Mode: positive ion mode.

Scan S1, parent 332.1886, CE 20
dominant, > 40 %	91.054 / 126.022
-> Tentative composition C19H26NO4+. This ion alone may not settle the call. Much of the strong signal is not assigned to this ion. Eluted at 1.5 min.

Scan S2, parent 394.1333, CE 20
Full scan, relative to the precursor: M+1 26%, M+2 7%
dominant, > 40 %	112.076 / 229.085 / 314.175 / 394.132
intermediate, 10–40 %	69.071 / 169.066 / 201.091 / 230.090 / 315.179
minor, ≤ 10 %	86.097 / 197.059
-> Neutral losses: SO3 to 314.175. Fragments with one fitting formula: 86.097 C5H12N+, 69.071 C5H9+. Possible markers: 86.097 (leucine or isoleucine immonium). Eluted at 1.3 min.

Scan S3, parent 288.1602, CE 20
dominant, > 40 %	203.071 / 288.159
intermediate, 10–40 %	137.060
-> The ion is C17H22NO3+. Eluted at 1.4 min.
Peak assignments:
- 137.060 = C8H9O2+
- 203.071 = C12H11O3+
- 288.159 = precursor

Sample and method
Organism: Homo sapiens
MS platform: Bruker Impact II QqTOF
Preparation in this study: Serum extracted with methanol and methyl tert-butyl ether, polar phase reconstituted in acetonitrile/water; HILIC (SeQuant ZIC-pHILIC) LC-MS/MS on Bruker Impact II QqTOF, data-dependent acquisition, positive mode.
Study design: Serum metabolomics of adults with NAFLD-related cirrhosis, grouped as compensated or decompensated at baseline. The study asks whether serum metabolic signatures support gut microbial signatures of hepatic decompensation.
Run details: clinical group: decompensated NAFLD-related cirrhosis; material: serum; method: HILIC; SeQuant ZIC-pHILIC Column; Bruker Impact II QqTOF; chromatography: HILIC; SeQuant ZIC-pHILIC Column
Data set: Cirrhosis-related metabolomics study
Repository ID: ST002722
